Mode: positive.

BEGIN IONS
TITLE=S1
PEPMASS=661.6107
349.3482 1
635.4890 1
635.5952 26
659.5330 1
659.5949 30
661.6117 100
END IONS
Candidate ion formulas, none certain: C43H81O4+ (score 0.49, explains 86%). Retention 11.3 min.

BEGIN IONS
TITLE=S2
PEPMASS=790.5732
184.0734 76
369.3521 22 C27H45+
404.3896 9 C27H50NO+
604.5379 10
605.5421 39
647.5026 8
648.5073 14 C37H72NNaO4P+
649.5121 100
729.5917 74
732.5538 41
END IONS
Tentatively the lipid PC O-36:4 (C44H82NO7P, [M+Na]+). Another ion of the same compound would help confirm this. Retention 6.0 min.

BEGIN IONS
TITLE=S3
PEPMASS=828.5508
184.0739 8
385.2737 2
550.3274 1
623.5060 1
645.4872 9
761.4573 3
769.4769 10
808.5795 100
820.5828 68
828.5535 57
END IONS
Ion formula probably C46H80NNaO8P+. Some main peaks are unassigned, so the spectrum may be mixed. Retention 6.2 min.

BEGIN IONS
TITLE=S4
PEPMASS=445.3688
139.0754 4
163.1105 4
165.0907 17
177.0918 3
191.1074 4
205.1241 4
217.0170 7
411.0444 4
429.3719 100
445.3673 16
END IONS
Ion formula probably C29H49O3+. A better scan would help confirm this. Retention 10.7 min.

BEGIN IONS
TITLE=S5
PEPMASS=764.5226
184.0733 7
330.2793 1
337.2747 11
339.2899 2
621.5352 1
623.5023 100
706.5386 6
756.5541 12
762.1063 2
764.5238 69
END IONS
Ion formula C43H75NO8P+; adduct and structure open. Retention 6.0 min.

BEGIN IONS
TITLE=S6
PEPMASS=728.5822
311.2367 4 C22H31O+
383.3152 35 C23H43O4+
395.3164 4 C24H43O4+
455.3151 11 C29H43O4+
573.4875 4 C37H65O4+
619.5252 18
623.5017 7 C41H67O4+
632.6310 6
692.5807 26
728.5811 100 C45H78NO6+ precursor
END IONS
Likely formula C45H74O6 ([M+NH4]+, ion C45H78NO6+). Retention 8.4 min.

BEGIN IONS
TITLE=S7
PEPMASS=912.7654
591.4964 3 C37H67O5+
599.5031 11 C39H67O4+
601.5187 10 C39H69O4+
613.4820 9 C39H65O5+
615.4977 14 C39H67O5+
794.6159 5
877.7299 7 C57H97O6+ (loss of H2O + NH3)
881.7614 31
895.7391 14 C57H99O7+ (loss of NH3)
912.7534 100
END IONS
Ion formula C57H102NO7+; adduct and structure open. Retention 9.3 min.

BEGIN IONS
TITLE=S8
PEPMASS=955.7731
601.5179 10
603.5352 21
623.5066 2 C41H67O4+
629.5459 11 C39H74NaO4+
649.5197 7
651.5346 23
653.5497 14
933.7886 12
950.8195 29
955.7709 100 C61H104NaO6+ precursor
END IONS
Ion formula probably C61H104NaO6+. Retention 10.4 min.

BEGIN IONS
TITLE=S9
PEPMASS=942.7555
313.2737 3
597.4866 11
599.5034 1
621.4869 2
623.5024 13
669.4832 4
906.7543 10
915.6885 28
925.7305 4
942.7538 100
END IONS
Ion formula C61H100NO6+; adduct and structure open. Retention 9.9 min.

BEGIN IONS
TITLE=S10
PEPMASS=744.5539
184.0733 24 C5H15NO4P+
263.2373 1
306.2808 1
599.5039 30 C39H67O4+
603.5181 1
740.5173 2
742.1990 1
744.5530 100 C41H79NO8P+ precursor
END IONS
Ion formula probably C41H79NO8P+. Class: Glycerophospholipids. Retention 6.0 min.

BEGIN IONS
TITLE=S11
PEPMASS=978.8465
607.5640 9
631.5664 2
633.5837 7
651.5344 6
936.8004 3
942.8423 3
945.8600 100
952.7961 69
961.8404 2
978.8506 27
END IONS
Ion formula C63H112NO6+; adduct and structure open. Retention 10.8 min.

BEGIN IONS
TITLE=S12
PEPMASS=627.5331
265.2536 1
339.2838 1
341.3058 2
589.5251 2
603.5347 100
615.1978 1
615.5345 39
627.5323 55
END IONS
Likely inorganic or metal-containing ion. Retention 10.5 min.

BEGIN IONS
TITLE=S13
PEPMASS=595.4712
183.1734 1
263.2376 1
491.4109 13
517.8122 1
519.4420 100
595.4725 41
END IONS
Candidate ion formulas, none certain: C39H63O4+ (score 0.77, explains 87%). Under C39H63O4+: assigned ions: 519.4420 C33H59O4+, 491.4109 C31H55O4+. Retention 9.6 min.

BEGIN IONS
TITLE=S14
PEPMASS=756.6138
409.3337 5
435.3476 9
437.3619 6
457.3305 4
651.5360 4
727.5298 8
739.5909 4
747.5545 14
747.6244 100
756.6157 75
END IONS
Ion formula probably C47H82NO6+. A better scan would help confirm this. Some main peaks are unassigned, so the spectrum may be mixed. Retention 8.6 min.

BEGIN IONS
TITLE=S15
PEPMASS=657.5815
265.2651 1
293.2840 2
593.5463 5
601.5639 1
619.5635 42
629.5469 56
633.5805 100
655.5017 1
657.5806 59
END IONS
Likely inorganic or metal-containing ion. Retention 10.9 min.

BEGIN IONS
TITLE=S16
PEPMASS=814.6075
184.0732 100 C5H15NO4P+
628.5375 5
629.5475 36
673.5193 71 C38H74O7P+
744.5529 24 C41H79NO8P+ (loss of C3H6N2)
756.5540 58 C42H79NO8P+ (loss of C2H6N2)
794.5709 74
802.5351 9
802.5926 9
811.9998 5
END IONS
Ion formula probably C44H85N3O8P+. Another ion of the same compound would help confirm this. Retention 6.1 min.

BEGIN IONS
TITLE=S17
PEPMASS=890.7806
545.4559 19 C35H61O4+
577.5197 33 C37H69O4+
579.5344 12 C37H71O4+
589.4820 12 C37H65O5+
591.4975 22 C37H67O5+
617.5140 42 C39H69O5+
623.5034 21
855.7426 12 C55H99O6+ (loss of H2O + NH3)
873.7549 25 C55H101O7+ (loss of NH3)
883.7496 100
END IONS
Ion formula C55H104NO7+; adduct and structure open. Class: Glycerolipids. Retention 9.7 min.

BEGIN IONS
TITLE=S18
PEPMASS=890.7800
545.4574 24 C35H61O4+
569.4566 9
575.5040 16 C37H67O4+
577.5197 63 C37H69O4+
589.4836 10 C37H65O5+
591.4990 61 C37H67O5+
593.5136 8 C37H69O5+
617.5141 100 C39H69O5+
852.7144 12
873.7537 51 C55H101O7+ (loss of NH3)
END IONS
Ion formula probably C55H104NO7+. Retention 9.6 min.

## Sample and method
Source: Rattus norvegicus
Preparation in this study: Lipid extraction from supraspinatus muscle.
Time: 60 days after surgery
Health: rotator cuff tear
Setting: right shoulder
Material: supraspinatus muscle
Dataset: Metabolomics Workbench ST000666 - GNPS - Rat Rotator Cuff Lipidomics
